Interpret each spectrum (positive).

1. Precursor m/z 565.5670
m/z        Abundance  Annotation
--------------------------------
282.2794   999        C18H36NO+
310.3106   743        C20H40NO+
327.3359   269        C20H43N2O+
283.2825   261
309.3252   180        C20H41N2+
299.3069   168        C18H39N2O+
181.0840   151
311.3127   150
281.2946   140        C18H37N2+
237.1117   128
123.0425   122
565.5685   105        C36H73N2O2+ (precursor)
251.1221   94
209.0810   90
195.1001   67
255.1194   62
123.1188   60
193.0837   59
271.1135   56
153.0535   55
267.1245   54
295.1571   53
197.0785   52
163.0744   52
323.1438   51
207.0975   49
265.1365   49
300.3118   49
309.1750   48
147.1171   48         C11H15+
235.1224   46
233.1138   46
563.3014   45
447.3528   44
284.2885   43
269.1400   43
Which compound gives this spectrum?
Ion formula probably C36H73N2O2+. Estimated probability 0.61. Retention 9.0 min.
Candidates for C36H72N2O2 [M+H]+, with the chance of each: N-[2-(hexadecanoylamino)ethyl]octadecanamide, CCCCCCCCCCCCCCCCCC(=O)NCCNC(=O)CCCCCCCCCCCCCCC (31%); N-[4-(hexadecanoylamino)butyl]hexadecanamide, CCCCCCCCCCCCCCCC(=O)NCCCCNC(=O)CCCCCCCCCCCCCCC (8%); none of these (61%)

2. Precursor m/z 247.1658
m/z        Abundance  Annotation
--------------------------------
124.0865   999        C6H10N3+ (C6H9N3 lost)
148.0865   223        C8H10N3+ (C4H9N3 lost)
165.1125   157        C8H13N4+ (C4H6N2 lost)
107.0606   92         C6H7N2+ (C6H12N4 lost)
83.0616    74         C4H7N2+ (C8H12N4 lost)
125.0904   60
93.0714    41
149.0938   40
What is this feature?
Ion formula probably C12H19N6+. Estimated probability 0.74. Retention 9.3 min.

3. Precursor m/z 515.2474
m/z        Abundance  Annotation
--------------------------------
123.0410   999
181.0837   454
237.1116   442
137.0569   392
209.0772   374
197.0766   336
195.0987   310
255.1186   280
183.0622   254
325.1641   200
211.0950   190
267.1199   179
251.1241   173        C12H20NaO4+
271.1150   162        C11H20NaO6+
165.0525   160
121.0635   159
239.0909   143
123.0813   143        C8H11O+
253.1414   142
153.0532   137        C6H10NaO3+
179.1053   134
193.0836   120
307.1492   114
139.0751   112        C8H11O2+
351.1793   107        C17H28NaO6+ (C6H12O5 lost)
385.1807   106        C17H30NaO8+ (C6H10O3 lost)
513.2536   106
513.4063   105
223.0918   104
295.1536   104
225.0720   103        C9H14NaO5+
311.1454   103
121.0997   98
124.0483   96
138.0624   96
279.1247   94         C15H19O5+
What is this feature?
Ion formula probably C23H40NaO11+. This scan alone may not settle the call. Estimated probability 0.58. Retention 9.5 min.

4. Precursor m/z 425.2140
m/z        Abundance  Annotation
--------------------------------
237.1087   999
123.0415   600
295.1533   598
425.2085   366
195.1005   345
181.0820   344
235.1310   331
177.0879   305
223.0933   278
197.0802   260
423.2346   252
209.0786   243
251.1275   243
179.0697   241
193.0832   238
221.1126   231
365.1974   216        C20H29O6+ (H5NaO2 lost)
293.1350   201        C14H22NaO5+ (C6H12O3 lost)
151.0741   183        C7H12NaO2+
267.1172   180
163.0725   170
351.1801   160
423.1957   156
153.0529   148        C6H10NaO3+
179.1050   140
183.0635   140
238.1139   136
335.1810   134        C17H28NaO5+ (C3H6O3 lost)
239.0896   132
121.0629   129
165.0537   118
279.1119   110
255.1164   108
254.1036   88
309.1684   88
363.1779   88
Which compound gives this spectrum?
Likely formula C20H34O8 ([M+Na]+, ion C20H34NaO8+). Estimated probability 0.89. Retention 9.9 min.

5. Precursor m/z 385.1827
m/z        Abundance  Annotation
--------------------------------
255.1203   999
123.0412   658
183.0625   587
121.0625   514
137.0582   266
181.0824   232
197.0777   206
179.0659   196
195.1001   187
237.1094   172
179.1014   168
223.0926   147
123.0811   118        C8H11O+
138.0666   115
164.0803   113
225.0688   109
163.0726   105
165.0528   102
295.1523   100
311.1461   96
184.0659   94
95.0483    92         C6H7O+
177.0899   88
197.1164   86
211.0952   84
109.0638   82
221.1107   81
182.0902   81
239.0904   79
122.0660   75
256.1262   74
125.0227   73         C6H5O3+
139.0718   72         C6H12NaO2+
141.0888   71         C6H14NaO2+
383.2025   67
325.1588   65
Which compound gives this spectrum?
Ion formula probably C17H30NaO8+. Estimated probability 0.60. Retention 9.9 min.

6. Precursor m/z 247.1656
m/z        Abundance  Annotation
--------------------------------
124.0865   999        C6H10N3+ (C6H9N3 lost)
148.0861   282        C8H10N3+ (C4H9N3 lost)
123.0847   105
107.0606   66         C6H7N2+ (C6H12N4 lost)
83.0630    60
125.0916   55
What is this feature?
Ion formula probably C12H19N6+. Estimated probability 0.74. Retention 8.3 min.

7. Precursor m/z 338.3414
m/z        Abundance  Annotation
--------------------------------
135.1166   999        C10H15+
97.1012    846        C7H13+
83.0853    766        C6H11+
109.1014   712        C8H13+
95.0853    651        C7H11+
121.1006   636        C9H13+
338.3390   631        C22H44NO+ (precursor)
149.1320   622        C11H17+ (C11H27NO lost)
111.0800   594        C7H11O+
114.0919   552        C6H12NO+
125.0952   542        C8H13O+
100.0760   539        C5H10NO+
97.0641    523        C6H9O+
107.0856   514        C8H11+
69.0706    496        C5H9+
93.0698    417        C7H9+
296.3295   395        C20H42N+ (C2H2O lost)
81.0694    380        C6H9+
163.1467   354
111.1167   347        C8H15+
128.1065   332        C7H14NO+
86.0608    300        C4H8NO+
153.1274   295        C10H17O+ (C12H27N lost)
209.0764   285
321.3152   265        C22H41O+ (NH3 lost)
139.1108   259        C9H15O+ (C13H29N lost)
85.1017    241        C6H13+
137.1324   241        C10H17+
156.1388   212        C9H18NO+ (C13H26 lost)
123.1167   193        C9H15+
303.3018   188
142.1225   177        C8H16NO+ (C14H28 lost)
79.0547    165        C6H7+
100.1120   149        C6H14N+
88.0768    148        C4H10NO+
136.1193   143
What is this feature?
Likely formula C22H43NO ([M+H]+, ion C22H44NO+). Class: Fatty Acyls. Estimated probability 0.95. Retention 9.6 min.

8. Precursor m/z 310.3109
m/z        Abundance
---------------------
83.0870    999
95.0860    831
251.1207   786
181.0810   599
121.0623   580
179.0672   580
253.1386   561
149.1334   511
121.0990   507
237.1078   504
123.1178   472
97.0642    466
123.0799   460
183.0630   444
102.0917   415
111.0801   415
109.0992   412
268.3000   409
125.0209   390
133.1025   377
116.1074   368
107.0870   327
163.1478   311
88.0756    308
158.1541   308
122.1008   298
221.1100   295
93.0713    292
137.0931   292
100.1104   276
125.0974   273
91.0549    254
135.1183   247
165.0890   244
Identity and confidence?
Ion formula probably C20H40NO+. Retention 9.0 min.

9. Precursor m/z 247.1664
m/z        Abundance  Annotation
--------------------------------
124.0866   999        C6H10N3+ (C6H9N3 lost)
148.0869   480        C8H10N3+ (C4H9N3 lost)
165.1165   130
107.0597   106        C6H7N2+ (C6H12N4 lost)
83.0593    90         C4H7N2+ (C8H12N4 lost)
166.1173   70
125.0900   49
Best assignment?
Ion formula probably C12H19N6+. Estimated probability 0.74. Retention 8.8 min.

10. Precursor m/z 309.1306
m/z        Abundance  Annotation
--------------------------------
309.1288   999        C14H22NaO6+ (precursor)
251.1264   837
307.1521   809
181.0842   535
97.1041    448
93.0709    392        C7H9+
121.1023   386        C9H13+ (C5H9NaO6 lost)
156.1351   367
123.0424   358
153.1288   339
137.0959   311        C9H13O+ (C5H9NaO5 lost)
249.1083   308        C12H18NaO4+ (C2H4O2 lost)
121.0637   302
279.1180   299
114.0906   296
95.0842    290
111.0786   280        C5H12NaO+ (C9H10O5 lost)
83.0852    277        C6H11+
249.1773   271
116.1064   261
74.0610    258
97.0651    258        C6H9O+
149.1315   258        C11H17+ (C3H5NaO6 lost)
195.0979   255
253.1377   255
88.0762    249
113.0620   246
Annotation?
Ion formula probably C14H22NaO6+. This scan alone may not settle the call. Estimated probability 0.73. Retention 9.0 min.

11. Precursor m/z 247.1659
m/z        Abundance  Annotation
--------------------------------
124.0862   999        C6H10N3+ (C6H9N3 lost)
148.0872   410        C8H10N3+ (C4H9N3 lost)
165.1126   156        C8H13N4+ (C4H6N2 lost)
107.0611   102        C6H7N2+ (C6H12N4 lost)
83.0599    51         C4H7N2+ (C8H12N4 lost)
125.0890   45
Identity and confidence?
Ion formula probably C12H19N6+. Estimated probability 0.74. Retention 9.8 min.

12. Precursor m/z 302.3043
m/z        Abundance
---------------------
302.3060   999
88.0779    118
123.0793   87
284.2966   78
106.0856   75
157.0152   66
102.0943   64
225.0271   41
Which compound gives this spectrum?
The ion is C18H40NO2+. Retention 5.8 min.

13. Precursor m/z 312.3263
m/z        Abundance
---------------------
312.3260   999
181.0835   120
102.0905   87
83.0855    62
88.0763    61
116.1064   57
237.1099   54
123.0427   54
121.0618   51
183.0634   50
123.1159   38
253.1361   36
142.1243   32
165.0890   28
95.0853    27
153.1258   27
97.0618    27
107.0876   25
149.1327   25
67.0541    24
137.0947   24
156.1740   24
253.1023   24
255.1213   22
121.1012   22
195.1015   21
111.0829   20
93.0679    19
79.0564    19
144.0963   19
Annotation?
Ion formula probably C20H42NO+. Retention 9.0 min.

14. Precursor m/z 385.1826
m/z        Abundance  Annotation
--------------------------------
255.1195   999
183.0628   534
123.0407   508
137.0569   386
121.0612   342
197.0773   242
163.0730   240
181.0820   239
237.1085   232
179.1042   221
295.1525   207
123.0801   196        C8H11O+
165.0530   191
177.0896   166
121.1040   157
253.0994   145
223.0931   140
225.0734   133        C9H14NaO5+ (C8H16O3 lost)
109.0643   131        C7H9O+
164.0779   123
179.0672   121
209.0756   121
125.0208   106        C4H6NaO3+
383.2013   102
141.0530   98         C5H10NaO3+
153.0878   85         C7H14NaO2+
325.1533   81
195.1023   79
269.1361   76         C12H22NaO5+ (C5H8O3 lost)
122.0672   75
122.0344   73
383.1607   73
327.1796   71
135.0784   71         C7H12NaO+
184.0668   68
138.0621   67
Best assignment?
Ion formula probably C17H30NaO8+. Estimated probability 0.60. Retention 9.4 min.

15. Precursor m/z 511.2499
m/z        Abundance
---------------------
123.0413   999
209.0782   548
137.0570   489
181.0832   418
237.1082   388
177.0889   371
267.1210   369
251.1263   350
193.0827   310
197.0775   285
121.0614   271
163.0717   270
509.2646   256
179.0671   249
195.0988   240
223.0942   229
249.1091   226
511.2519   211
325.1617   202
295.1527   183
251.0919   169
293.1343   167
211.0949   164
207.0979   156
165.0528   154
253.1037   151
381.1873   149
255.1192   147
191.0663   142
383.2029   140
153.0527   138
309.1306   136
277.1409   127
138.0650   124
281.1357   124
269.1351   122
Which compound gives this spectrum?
Ranked ion formulas (unconfirmed): C24H40NaO10+, score 0.10. Retention 9.9 min.

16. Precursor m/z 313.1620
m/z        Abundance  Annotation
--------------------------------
181.0822   999
237.1079   914
183.0612   651
123.0788   620        C6H12NaO+ (C8H14O5 lost)
123.0418   360
253.1385   357
225.0428   298
179.0666   288
163.0726   284
121.1015   251        C9H13+ (C5H13NaO6 lost)
93.0689    224
182.0872   212
197.0744   191
81.0698    187        C6H9+
109.1013   185        C8H13+
137.0602   182
149.1345   182
151.9294   178
251.1606   178        C13H24NaO3+ (CH2O3 lost)
130.1199   175
What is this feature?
Likely formula C14H26O6 ([M+Na]+, ion C14H26NaO6+). This scan alone may not settle the call. Estimated probability 0.72. Retention 9.3 min.

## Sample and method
Acquired on: maXis
Method: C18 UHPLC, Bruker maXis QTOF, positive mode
Run type: blank
Title: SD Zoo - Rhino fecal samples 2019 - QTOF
